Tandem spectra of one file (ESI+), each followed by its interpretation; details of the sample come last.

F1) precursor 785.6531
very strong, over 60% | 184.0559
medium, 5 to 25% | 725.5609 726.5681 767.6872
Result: Ion formula C45H90N2O6P+; adduct and structure open. Some main peaks are unassigned, so the spectrum may be mixed. Eluted at 22.1 min.

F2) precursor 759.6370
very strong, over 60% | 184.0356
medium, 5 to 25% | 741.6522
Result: Ion formula probably C43H88N2O6P+. This scan alone may not settle the call. Eluted at 22.4 min.

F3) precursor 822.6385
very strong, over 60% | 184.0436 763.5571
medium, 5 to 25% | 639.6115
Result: Ion formula probably C48H89NO7P+. This scan alone may not settle the call. Eluted at 21.8 min.

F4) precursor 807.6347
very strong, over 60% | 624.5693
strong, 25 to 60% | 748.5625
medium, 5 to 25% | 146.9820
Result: Tentatively the lipid SM 40:2;O2 (C45H89N2O6P, [M+Na]+). Eluted at 22.4 min.
Assigned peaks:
- 146.9820 C2H5NaO4P+
- 624.5693 C40H75NNaO2+
- 748.5625 C42H80NNaO6P+ (C3H9N lost)

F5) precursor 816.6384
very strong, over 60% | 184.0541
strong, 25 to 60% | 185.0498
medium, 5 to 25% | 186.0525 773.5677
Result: Ion formula probably C46H89NO8P+. What was isolated is the M+2 isotope of that ion. Eluted at 22.5 min.

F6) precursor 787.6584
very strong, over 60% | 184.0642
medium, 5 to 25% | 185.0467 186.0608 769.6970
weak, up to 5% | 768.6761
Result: Tentatively the lipid SM 40:2;O2 (C45H89N2O6P, [M+H]+). What was isolated is the M+2 isotope of that ion. Eluted at 22.4 min.

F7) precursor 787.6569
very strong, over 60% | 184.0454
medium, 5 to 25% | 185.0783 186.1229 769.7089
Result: Ion formula probably C45H90N2O6P+. What was isolated is the M+2 isotope of that ion. Eluted at 22.1 min.

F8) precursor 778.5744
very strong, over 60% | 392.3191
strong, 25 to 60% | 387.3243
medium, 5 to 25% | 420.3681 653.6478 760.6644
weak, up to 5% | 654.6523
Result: Ion formula probably C45H81NO7P+. This scan alone may not settle the call. Eluted at 22.5 min.

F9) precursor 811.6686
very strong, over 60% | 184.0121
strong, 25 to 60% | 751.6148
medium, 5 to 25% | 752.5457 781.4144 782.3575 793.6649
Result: Ion formula probably C47H92N2O6P+. This scan alone may not settle the call. Eluted at 22.7 min.

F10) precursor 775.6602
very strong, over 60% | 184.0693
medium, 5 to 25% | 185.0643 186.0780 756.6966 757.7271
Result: Ion formula probably C44H90N2O6P+. What was isolated is the M+2 isotope of that ion. Eluted at 22.8 min.

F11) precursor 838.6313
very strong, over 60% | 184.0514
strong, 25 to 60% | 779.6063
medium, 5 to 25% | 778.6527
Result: Ion formula probably C48H89NO8P+. This scan alone may not settle the call. Eluted at 22.3 min.

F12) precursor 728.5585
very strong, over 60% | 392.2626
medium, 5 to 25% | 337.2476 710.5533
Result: Likely the lipid PE 36:1 (C41H80NO8P, [M+H-H2O]+). This scan alone may not settle the call. Eluted at 22.2 min.

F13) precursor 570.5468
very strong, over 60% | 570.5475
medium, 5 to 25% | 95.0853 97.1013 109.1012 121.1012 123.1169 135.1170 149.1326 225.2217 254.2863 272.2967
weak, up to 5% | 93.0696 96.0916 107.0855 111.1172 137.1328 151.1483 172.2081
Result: Ion formula probably C35H72NO4+. This scan alone may not settle the call. Eluted at 22.8 min.
Assigned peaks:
- 93.0696 C7H9+
- 95.0853 C7H11+
- 97.1013 C7H13+
- 107.0855 C8H11+
- 109.1012 C8H13+
- 111.1172 C8H15+
- 121.1012 C9H13+
- 123.1169 C9H15+
- 135.1170 C10H15+
- 137.1328 C10H17+
- 149.1326 C11H17+
- 151.1483 C11H19+
- 225.2217 C15H29O+
- 570.5475 C35H72NO4+ precursor

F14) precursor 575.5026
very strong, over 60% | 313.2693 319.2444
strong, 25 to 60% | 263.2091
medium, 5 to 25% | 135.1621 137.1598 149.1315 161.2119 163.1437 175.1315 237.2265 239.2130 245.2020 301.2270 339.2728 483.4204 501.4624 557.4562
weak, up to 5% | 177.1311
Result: Ion formula probably C37H67O4+. This scan alone may not settle the call. Eluted at 22.5 min.

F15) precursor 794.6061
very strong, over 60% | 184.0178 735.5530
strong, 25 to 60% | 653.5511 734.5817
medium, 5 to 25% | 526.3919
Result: Ion formula probably C46H85NO7P+. This scan alone may not settle the call. Eluted at 21.7 min.

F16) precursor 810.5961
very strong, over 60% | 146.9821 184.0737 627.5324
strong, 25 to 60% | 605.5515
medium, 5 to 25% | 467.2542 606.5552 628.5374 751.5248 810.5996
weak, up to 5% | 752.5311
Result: Ion formula probably C44H86NNaO8P+. This scan alone may not settle the call. Eluted at 22.1 min.
Assigned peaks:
- 146.9821 C2H5NaO4P+
- 467.2542 C23H41NaO6P+
- 605.5515 C39H73O4+
- 627.5324 C39H72NaO4+
- 751.5248 C41H77NaO8P+ (C3H9N lost)
- 810.5996 C44H86NNaO8P+ precursor

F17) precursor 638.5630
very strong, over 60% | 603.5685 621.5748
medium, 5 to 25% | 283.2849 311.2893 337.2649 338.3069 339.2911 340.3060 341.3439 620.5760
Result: Reads as inorganic or metal-containing ion. Eluted at 22.7 min.

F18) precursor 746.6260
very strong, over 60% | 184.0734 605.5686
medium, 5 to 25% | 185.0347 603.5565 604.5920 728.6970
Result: Ion formula probably C42H86N2O6P+. What was isolated is the M+1 isotope of that ion. Eluted at 21.4 min.

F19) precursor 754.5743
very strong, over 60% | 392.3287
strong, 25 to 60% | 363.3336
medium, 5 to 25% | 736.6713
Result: Ion formula probably C43H81NO7P+. Eluted at 22.5 min.
Assigned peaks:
- 392.3287 C21H47NO3P+

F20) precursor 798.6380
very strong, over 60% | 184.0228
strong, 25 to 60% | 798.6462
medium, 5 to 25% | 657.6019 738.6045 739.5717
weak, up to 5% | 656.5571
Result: Ion formula probably C46H89NO7P+. This scan alone may not settle the call. Eluted at 22.5 min.

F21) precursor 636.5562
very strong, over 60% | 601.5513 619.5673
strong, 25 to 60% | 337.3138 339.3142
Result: Ion formula probably C39H74NO5+. This scan alone may not settle the call. Some main peaks are unassigned, so the spectrum may be mixed. Eluted at 22.5 min.

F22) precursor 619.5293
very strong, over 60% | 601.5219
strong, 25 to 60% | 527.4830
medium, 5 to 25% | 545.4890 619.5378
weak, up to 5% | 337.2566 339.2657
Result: C39H71O5+; most likely C39H70O5 as [M+H]+. No structure assigned. This scan alone may not settle the call. Eluted at 22.6 min.
Assigned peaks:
- 527.4830 C36H63O2+ (C3H8O3 lost)
- 601.5219 C39H69O4+ (H2O lost)

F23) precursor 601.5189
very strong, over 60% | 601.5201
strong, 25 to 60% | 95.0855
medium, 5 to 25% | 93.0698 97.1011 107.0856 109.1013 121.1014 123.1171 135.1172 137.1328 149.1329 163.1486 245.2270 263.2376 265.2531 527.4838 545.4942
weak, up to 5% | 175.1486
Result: Ion formula probably C39H69O4+. Eluted at 22.5 min.
Assigned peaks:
- 93.0698 C7H9+
- 95.0855 C7H11+
- 97.1011 C7H13+
- 107.0856 C8H11+
- 109.1013 C8H13+
- 121.1014 C9H13+
- 123.1171 C9H15+
- 135.1172 C10H15+
- 137.1328 C10H17+
- 149.1329 C11H17+
- 163.1486 C12H19+
- 175.1486 C13H19+
- 245.2270 C18H29+
- 263.2376 C18H31O+
- 265.2531 C18H33O+
- 527.4838 C36H63O2+ (C3H6O2 lost)
- 545.4942 C36H65O3+ (C3H4O lost)
- 601.5201 C39H69O4+ precursor

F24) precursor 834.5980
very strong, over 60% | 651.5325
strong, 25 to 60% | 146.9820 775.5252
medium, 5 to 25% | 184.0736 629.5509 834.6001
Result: Ion formula probably C46H86NNaO8P+. Eluted at 21.6 min.
Assigned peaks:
- 146.9820 C2H5NaO4P+
- 775.5252 C43H77NaO8P+ (C3H9N lost)
- 834.6001 C46H86NNaO8P+ precursor

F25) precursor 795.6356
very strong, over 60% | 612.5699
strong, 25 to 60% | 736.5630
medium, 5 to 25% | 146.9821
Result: C44H89N2NaO6P+; most likely C44H89N2O6P as [M+Na]+. No structure assigned. Eluted at 22.8 min.
Assigned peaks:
- 146.9821 C2H5NaO4P+
- 736.5630 C41H80NNaO6P+ (C3H9N lost)

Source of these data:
MS platform: LTQ Velos ETD
Run type: pooled QC
Method: LC-MS/MS lipidomics positive mode
Study: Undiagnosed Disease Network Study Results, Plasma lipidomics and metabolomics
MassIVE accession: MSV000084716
